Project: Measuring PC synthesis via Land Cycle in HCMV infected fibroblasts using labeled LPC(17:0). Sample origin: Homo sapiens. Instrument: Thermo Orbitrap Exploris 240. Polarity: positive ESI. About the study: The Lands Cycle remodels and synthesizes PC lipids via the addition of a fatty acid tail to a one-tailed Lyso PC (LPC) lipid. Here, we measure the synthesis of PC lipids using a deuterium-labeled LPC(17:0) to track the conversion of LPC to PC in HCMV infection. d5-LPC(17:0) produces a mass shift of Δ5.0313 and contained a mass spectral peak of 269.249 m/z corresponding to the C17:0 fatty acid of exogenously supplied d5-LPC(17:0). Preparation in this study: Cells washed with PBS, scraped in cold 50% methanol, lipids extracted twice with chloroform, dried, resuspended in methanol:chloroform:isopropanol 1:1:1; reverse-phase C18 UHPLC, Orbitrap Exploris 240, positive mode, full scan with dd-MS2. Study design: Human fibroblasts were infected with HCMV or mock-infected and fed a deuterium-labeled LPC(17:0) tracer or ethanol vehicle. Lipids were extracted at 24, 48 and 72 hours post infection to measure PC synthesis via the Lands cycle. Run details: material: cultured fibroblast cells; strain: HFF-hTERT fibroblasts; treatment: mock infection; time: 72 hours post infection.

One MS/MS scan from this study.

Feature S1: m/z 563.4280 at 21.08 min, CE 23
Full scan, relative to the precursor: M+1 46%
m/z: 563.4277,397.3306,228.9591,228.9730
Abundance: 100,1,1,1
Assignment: Best ion formula, uncertain: C32H60NaO6+.
